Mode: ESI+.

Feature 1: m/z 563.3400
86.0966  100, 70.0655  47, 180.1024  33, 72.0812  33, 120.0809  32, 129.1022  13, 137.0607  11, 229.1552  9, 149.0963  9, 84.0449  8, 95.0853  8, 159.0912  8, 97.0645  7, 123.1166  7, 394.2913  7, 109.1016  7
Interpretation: By mass alone: 159.0912 C10H11N2+, 137.0607 C8H9O2+, 123.1166 C9H15+, 120.0809 C8H10N+, 109.1016 C8H13+, 95.0853 C7H11+, 86.0966 C5H12N+, 84.0449 C4H6NO+, 72.0812 C4H10N+, 70.0655 C4H8N+. Ranked ion formulas (unconfirmed): C24H47N6O9+ 0.12. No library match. Observed at 3.4 min.

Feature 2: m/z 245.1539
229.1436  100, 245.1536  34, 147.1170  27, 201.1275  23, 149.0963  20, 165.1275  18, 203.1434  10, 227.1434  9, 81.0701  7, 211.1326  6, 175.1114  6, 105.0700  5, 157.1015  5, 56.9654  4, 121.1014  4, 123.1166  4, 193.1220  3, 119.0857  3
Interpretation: The ion is C16H21O2+. Observed at 3.5 min.

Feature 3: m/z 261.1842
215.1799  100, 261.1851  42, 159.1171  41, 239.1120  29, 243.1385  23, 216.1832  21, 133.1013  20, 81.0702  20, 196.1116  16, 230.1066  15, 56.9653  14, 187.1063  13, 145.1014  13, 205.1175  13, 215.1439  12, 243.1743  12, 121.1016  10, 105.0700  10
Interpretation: Likely formula C17H24O2 ([M+H]+, ion C17H25O2+). Observed at 3.5 min.
Peak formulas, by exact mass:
m/z 261.1851 precursor
m/z 243.1743 C17H23O+ loss of H2O
m/z 215.1799 C16H23+ loss of CH2O2
m/z 215.1439 C15H19O+ loss of C2H6O
m/z 159.1171 C12H15+ loss of C5H10O2
m/z 145.1014 C11H13+ loss of C6H12O2
m/z 133.1013 C10H13+ loss of C7H12O2
m/z 121.1016 C9H13+ loss of C8H12O2
m/z 105.0700 C8H9+ loss of C9H16O2
m/z 81.0702 C6H9+ loss of C11H16O2

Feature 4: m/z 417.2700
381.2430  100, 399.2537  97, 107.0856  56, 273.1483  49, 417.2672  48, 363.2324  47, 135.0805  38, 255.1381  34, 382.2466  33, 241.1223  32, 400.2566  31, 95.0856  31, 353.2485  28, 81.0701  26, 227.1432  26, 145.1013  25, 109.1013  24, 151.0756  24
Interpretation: By mass alone: 145.1013 C11H13+, 109.1013 C8H13+, 107.0856 C8H11+, 95.0856 C7H11+, 81.0701 C6H9+. Formula: undetermined. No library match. Observed at 3.6 min.

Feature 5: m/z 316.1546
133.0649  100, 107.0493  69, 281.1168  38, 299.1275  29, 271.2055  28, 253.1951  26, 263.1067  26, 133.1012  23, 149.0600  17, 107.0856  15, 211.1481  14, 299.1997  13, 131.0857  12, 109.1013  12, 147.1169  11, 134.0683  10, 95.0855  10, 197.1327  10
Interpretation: Tentatively Enterolactone, O=C1OCC(Cc2cccc(O)c2)C1Cc1cccc(O)c1 (C18H18O4, [M+NH4]+). Likely class: Furanoid lignans. Observed at 3.7 min.
Ranked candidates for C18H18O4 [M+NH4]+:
Enterolactone, O=C1OCC(Cc2cccc(O)c2)C1Cc1cccc(O)c1 (58%)
4,4-bis[(3-hydroxyphenyl)methyl]oxolan-2-one, O=C1CC(Cc2cccc(O)c2)(Cc2cccc(O)c2)CO1 (9%)
none of these (33%)
Peak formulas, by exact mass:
m/z 299.1275 C18H19O4+ loss of NH3
m/z 281.1168 C18H17O3+ loss of H2O + NH3
m/z 263.1067 C18H15O2+ loss of 2 H2O + NH3
m/z 211.1481 C16H19+ loss of C2H3NO4
m/z 197.1327 C15H17+ loss of C3H5NO4
m/z 149.0600 C9H9O2+ loss of C9H13NO2
m/z 147.1169 C11H15+ loss of C7H7NO4
m/z 133.1012 C10H13+ loss of C8H9NO4
m/z 133.0649 C9H9O+ loss of C9H13NO3
m/z 131.0857 C10H11+ loss of C8H11NO4
m/z 109.1013 C8H13+
m/z 107.0856 C8H11+
m/z 107.0493 C7H7O+
m/z 95.0855 C7H11+

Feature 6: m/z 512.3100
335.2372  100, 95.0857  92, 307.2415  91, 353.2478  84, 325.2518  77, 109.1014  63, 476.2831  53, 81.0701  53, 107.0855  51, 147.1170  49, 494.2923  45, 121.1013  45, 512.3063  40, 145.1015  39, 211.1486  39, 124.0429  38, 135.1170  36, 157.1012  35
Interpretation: By mass alone: 157.1012 C12H13+, 147.1170 C11H15+, 145.1015 C11H13+, 135.1170 C10H15+, 121.1013 C9H13+, 109.1014 C8H13+, 107.0855 C8H11+, 95.0857 C7H11+, 81.0701 C6H9+. Formula: undetermined. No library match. Observed at 3.7 min.

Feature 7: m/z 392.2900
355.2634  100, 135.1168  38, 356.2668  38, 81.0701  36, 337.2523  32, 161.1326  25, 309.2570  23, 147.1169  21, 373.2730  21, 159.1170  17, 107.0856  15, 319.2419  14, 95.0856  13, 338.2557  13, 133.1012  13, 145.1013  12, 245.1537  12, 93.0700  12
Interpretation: Best ion formula, uncertain: C24H39O4+. The selected precursor is its M+1 isotope peak. Observed at 3.7 min.

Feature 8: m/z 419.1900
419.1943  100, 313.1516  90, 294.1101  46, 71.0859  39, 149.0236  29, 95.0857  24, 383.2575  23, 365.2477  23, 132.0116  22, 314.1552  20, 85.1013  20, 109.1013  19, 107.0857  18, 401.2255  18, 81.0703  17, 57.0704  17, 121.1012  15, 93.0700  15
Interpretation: Mass differences fit C12H20O10 to 95.0857. By mass alone: 121.1012 C9H13+, 109.1013 C8H13+, 107.0857 C8H11+, 95.0857 C7H11+, 93.0700 C7H9+, 85.1013 C6H13+, 81.0703 C6H9+, 71.0859 C5H11+, 57.0704 C4H9+. Formula: undetermined. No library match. Observed at 3.9 min.

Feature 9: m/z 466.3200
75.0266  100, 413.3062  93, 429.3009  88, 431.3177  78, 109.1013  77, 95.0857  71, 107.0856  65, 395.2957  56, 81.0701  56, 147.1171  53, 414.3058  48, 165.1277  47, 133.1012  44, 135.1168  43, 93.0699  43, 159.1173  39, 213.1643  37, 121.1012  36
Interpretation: By mass alone: 159.1173 C12H15+, 147.1171 C11H15+, 135.1168 C10H15+, 133.1012 C10H13+, 121.1012 C9H13+, 109.1013 C8H13+, 107.0856 C8H11+, 95.0857 C7H11+, 93.0699 C7H9+, 81.0701 C6H9+. Formula: undetermined. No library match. Observed at 3.9 min.

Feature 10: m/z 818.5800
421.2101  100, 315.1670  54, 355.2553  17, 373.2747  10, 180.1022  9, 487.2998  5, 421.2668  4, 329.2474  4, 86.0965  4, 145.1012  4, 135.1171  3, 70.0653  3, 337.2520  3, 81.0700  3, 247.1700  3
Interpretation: Best ion formula, uncertain: C48H81O10+. The selected precursor is its M+1 isotope peak. Observed at 3.9 min.

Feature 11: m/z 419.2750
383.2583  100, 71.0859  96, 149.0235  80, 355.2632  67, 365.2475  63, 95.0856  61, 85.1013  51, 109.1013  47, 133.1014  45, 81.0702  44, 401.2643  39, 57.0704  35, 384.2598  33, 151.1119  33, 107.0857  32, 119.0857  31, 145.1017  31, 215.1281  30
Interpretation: Mass differences fit H2O to 401.2643. By mass alone: 145.1017 C11H13+, 133.1014 C10H13+, 119.0857 C9H11+, 109.1013 C8H13+, 107.0857 C8H11+, 95.0856 C7H11+, 85.1013 C6H13+, 81.0702 C6H9+, 71.0859 C5H11+, 57.0704 C4H9+. Ranked ion formulas (unconfirmed): C23H40NaO5+ 0.14. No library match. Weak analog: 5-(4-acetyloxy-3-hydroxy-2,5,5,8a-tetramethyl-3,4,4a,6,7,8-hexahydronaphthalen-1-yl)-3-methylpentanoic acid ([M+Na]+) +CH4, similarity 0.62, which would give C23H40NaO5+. Observed at 4.1 min.

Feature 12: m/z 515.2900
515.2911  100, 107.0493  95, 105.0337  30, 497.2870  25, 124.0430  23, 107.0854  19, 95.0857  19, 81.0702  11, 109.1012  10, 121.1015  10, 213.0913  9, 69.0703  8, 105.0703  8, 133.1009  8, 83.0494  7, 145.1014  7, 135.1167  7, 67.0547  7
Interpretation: By mass alone: 145.1014 C11H13+, 135.1167 C10H15+, 133.1009 C10H13+, 121.1015 C9H13+, 109.1012 C8H13+, 107.0854 C8H11+, 105.0703 C8H9+, 95.0857 C7H11+, 81.0702 C6H9+, 69.0703 C5H9+, 67.0547 C5H7+. Ranked ion formulas (unconfirmed): C32H39N2O4+ 0.19. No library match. Observed at 4.1 min.

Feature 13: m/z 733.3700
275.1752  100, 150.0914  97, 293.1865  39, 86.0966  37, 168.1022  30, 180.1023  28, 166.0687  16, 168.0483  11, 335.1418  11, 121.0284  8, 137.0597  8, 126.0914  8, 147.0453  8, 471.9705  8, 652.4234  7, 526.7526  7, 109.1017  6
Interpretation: By mass alone: 109.1017 C8H13+, 86.0966 C5H12N+. Formula: undetermined. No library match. Observed at 4.1 min.

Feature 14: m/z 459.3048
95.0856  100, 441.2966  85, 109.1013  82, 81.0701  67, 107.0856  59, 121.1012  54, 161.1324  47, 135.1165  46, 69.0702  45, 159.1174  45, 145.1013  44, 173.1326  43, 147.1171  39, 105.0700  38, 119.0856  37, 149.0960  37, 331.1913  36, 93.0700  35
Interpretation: By mass alone: 173.1326 C13H17+, 161.1324 C12H17+, 159.1174 C12H15+, 147.1171 C11H15+, 145.1013 C11H13+, 135.1165 C10H15+, 121.1012 C9H13+, 119.0856 C9H11+, 109.1013 C8H13+, 107.0856 C8H11+, 105.0700 C8H9+, 95.0856 C7H11+, 93.0700 C7H9+, 81.0701 C6H9+, 69.0702 C5H9+. Ranked ion formulas (unconfirmed): C23H43N2O7+ 0.39. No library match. Observed at 4.1 min.

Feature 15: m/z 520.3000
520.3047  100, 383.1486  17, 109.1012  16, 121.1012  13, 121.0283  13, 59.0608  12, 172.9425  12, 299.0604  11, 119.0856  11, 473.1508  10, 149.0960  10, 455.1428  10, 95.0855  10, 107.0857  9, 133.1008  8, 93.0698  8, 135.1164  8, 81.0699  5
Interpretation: By mass alone: 135.1164 C10H15+, 133.1008 C10H13+, 121.1012 C9H13+, 119.0856 C9H11+, 109.1012 C8H13+, 107.0857 C8H11+, 95.0855 C7H11+, 93.0698 C7H9+, 81.0699 C6H9+, 59.0608 C2H7N2+. Formula: undetermined. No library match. Observed at 4.1 min.

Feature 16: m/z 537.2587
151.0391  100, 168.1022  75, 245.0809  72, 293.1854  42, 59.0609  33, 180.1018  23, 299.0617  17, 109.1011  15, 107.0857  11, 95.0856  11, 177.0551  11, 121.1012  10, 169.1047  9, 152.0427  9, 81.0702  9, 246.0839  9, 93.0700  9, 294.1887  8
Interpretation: By mass alone: 121.1012 C9H13+, 109.1011 C8H13+, 107.0857 C8H11+, 95.0856 C7H11+, 93.0700 C7H9+, 81.0702 C6H9+, 59.0609 C2H7N2+. Formula: undetermined. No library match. Observed at 4.2 min.

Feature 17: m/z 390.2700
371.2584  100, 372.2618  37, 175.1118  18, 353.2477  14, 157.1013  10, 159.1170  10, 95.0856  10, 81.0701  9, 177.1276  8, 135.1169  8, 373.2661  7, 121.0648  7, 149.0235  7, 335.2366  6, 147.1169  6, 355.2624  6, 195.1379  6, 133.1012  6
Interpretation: Best ion formula, uncertain: C24H37O4+. The selected precursor is its M+1 isotope peak. Observed at 4.2 min.

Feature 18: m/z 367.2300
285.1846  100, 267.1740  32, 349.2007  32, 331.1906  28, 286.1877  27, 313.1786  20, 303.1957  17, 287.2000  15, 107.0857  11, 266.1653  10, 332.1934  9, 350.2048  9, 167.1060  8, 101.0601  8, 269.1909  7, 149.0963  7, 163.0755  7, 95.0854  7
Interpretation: Likely formula C20H28O5 ([M+NH4]+, ion C20H32NO5+). The selected precursor is its M+1 isotope peak. Observed at 4.2 min.

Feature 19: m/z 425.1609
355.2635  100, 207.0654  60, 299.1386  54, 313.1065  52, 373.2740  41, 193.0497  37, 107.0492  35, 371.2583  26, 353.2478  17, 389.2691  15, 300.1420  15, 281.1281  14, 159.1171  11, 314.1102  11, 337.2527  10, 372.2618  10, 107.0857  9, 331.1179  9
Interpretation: By mass alone: 159.1171 C12H15+, 107.0857 C8H11+. Formula: undetermined. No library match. Observed at 4.3 min.

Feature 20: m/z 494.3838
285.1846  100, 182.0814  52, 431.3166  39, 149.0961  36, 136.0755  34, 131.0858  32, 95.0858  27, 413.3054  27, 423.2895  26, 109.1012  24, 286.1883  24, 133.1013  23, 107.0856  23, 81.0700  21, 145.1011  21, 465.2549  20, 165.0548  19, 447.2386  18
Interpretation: By mass alone: 145.1011 C11H13+, 133.1013 C10H13+, 131.0858 C10H11+, 109.1012 C8H13+, 107.0856 C8H11+, 95.0858 C7H11+, 81.0700 C6H9+. Ranked ion formulas (unconfirmed): C29H52NO5+ 0.26. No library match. Observed at 4.3 min.

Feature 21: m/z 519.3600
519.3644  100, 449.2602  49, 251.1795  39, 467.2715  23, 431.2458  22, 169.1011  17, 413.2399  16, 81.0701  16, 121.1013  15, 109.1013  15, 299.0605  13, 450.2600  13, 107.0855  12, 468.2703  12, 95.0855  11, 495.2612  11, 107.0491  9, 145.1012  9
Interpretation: By mass alone: 169.1011 C13H13+, 145.1012 C11H13+, 121.1013 C9H13+, 109.1013 C8H13+, 107.0855 C8H11+, 95.0855 C7H11+, 81.0701 C6H9+. Formula: undetermined. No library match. Observed at 4.3 min.

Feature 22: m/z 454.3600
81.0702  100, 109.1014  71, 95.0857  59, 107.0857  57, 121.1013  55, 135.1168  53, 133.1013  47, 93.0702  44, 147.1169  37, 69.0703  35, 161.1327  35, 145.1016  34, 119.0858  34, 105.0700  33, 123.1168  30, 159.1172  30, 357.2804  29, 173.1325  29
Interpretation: By mass alone: 173.1325 C13H17+, 161.1327 C12H17+, 159.1172 C12H15+, 147.1169 C11H15+, 145.1016 C11H13+, 135.1168 C10H15+, 133.1013 C10H13+, 123.1168 C9H15+, 121.1013 C9H13+, 119.0858 C9H11+, 109.1014 C8H13+, 107.0857 C8H11+, 105.0700 C8H9+, 95.0857 C7H11+, 93.0702 C7H9+, 81.0702 C6H9+, 69.0703 C5H9+. Formula: undetermined. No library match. Observed at 4.3 min.

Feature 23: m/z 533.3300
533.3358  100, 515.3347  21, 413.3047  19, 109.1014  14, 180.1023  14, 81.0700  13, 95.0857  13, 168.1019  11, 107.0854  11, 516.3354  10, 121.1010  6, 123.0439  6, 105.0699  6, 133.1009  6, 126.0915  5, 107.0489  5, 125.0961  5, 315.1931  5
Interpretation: By mass alone: 133.1009 C10H13+, 121.1010 C9H13+, 109.1014 C8H13+, 107.0854 C8H11+, 105.0699 C8H9+, 95.0857 C7H11+, 81.0700 C6H9+. Formula: undetermined. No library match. Observed at 4.4 min.

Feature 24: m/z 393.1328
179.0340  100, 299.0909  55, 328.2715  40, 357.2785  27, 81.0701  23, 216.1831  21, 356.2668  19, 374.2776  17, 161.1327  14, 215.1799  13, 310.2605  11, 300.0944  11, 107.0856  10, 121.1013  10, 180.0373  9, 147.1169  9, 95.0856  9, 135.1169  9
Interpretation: Best ion formula, uncertain: C23H21O6+. Observed at 4.4 min.
Ranked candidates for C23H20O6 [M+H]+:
COc1cc(O)c(Cc2cccc(O)c2O)c(O)c1C(=O)C=Cc1ccccc1 (30%)
COc1cc(O)c(Cc2ccccc2O)c(O)c1C(=O)C=Cc1ccc(O)cc1 (6%)
COc1cc(O)c(Cc2c(O)cccc2O)c(O)c1C(=O)C=Cc1ccccc1 (4%)
none of these (60%)
Peak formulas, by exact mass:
m/z 299.0909 C17H15O5+ loss of C6H6O
m/z 179.0340 C9H7O4+
m/z 147.1169 C11H15+
m/z 121.1013 C9H13+
m/z 107.0856 C8H11+
m/z 95.0856 C7H11+
m/z 81.0701 C6H9+

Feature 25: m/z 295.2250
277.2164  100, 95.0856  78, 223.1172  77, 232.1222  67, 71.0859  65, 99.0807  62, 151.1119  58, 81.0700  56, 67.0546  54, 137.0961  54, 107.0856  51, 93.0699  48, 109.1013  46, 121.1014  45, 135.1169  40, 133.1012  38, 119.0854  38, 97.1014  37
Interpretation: Likely formula C18H30O3 ([M+H]+, ion C18H31O3+). Likely class: Fatty Acyls. A better scan would help confirm this. Observed at 4.7 min.
Peak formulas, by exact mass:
m/z 277.2164 C18H29O2+ loss of H2O
m/z 151.1119 C10H15O+ loss of C8H16O2
m/z 137.0961 C9H13O+ loss of C9H18O2
m/z 135.1169 C10H15+ loss of C8H16O3
m/z 133.1012 C10H13+ loss of C8H18O3
m/z 121.1014 C9H13+ loss of C9H18O3
m/z 119.0854 C9H11+ loss of C9H20O3
m/z 109.1013 C8H13+ loss of C10H18O3
m/z 107.0856 C8H11+ loss of C10H20O3
m/z 99.0807 C6H11O+ loss of C12H20O2
m/z 97.1014 C7H13+ loss of C11H18O3
m/z 95.0856 C7H11+
m/z 93.0699 C7H9+
m/z 81.0700 C6H9+
m/z 71.0859 C5H11+
m/z 67.0546 C5H7+

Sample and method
Sample origin: Rattus norvegicus
Mass spectrometer: Q Exactive
Run details: material: feces
Title: ONR RatStudy
